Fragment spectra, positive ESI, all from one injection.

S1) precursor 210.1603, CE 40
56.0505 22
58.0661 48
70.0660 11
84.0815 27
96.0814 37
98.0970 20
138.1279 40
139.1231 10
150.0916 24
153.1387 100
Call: Fragments with one fitting formula: 139.1231 C8H15N2+, 138.1279 C9H16N+, 98.0970 C6H12N+, 96.0814 C6H10N+, 84.0815 C5H10N+, 70.0660 C4H8N+, 58.0661 C3H8N+. Commonly read as 84.0815 (lysine or pipecolate immonium), though other structures fit. The spectrum may be mixed. RT 0.2 min.

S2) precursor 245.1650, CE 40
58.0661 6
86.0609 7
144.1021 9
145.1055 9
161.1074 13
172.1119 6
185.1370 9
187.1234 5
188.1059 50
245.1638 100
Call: Fragments with one fitting formula: 86.0609 C4H8NO+, 58.0661 C3H8N+. The spectrum may be mixed. RT 0.7 min.

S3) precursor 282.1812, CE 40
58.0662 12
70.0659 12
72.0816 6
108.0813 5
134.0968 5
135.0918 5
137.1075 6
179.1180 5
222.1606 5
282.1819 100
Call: Ion formula probably C14H24N3O3+. This ion alone may not settle the call. Confidence 0.84. The spectrum may be mixed. RT 0.7 min.
Assigned peaks: 58.0662 = C3H8N+; 70.0659 = C4H8N+; 72.0816 = C4H10N+; 108.0813 = C7H10N+; 137.1075 = C8H13N2+; 179.1180 = C10H15N2O+; 222.1606 = C12H20N3O+ loss of C2H4O2; 282.1819 = C14H24N3O3+ (precursor)

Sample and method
Sample origin: Mus musculus
Acquired on: Thermo Q Exactive Plus Orbitrap
Study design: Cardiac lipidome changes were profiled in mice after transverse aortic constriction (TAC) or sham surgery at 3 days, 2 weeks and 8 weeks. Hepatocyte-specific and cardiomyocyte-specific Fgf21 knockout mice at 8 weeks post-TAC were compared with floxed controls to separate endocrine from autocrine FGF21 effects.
Treatment: sham surgery (control)
Time: 8 weeks post-surgery
Material: heart
Genotype: Fgf21 floxed control (wild type)
Method: positive ion mode, reversed phase C18
Data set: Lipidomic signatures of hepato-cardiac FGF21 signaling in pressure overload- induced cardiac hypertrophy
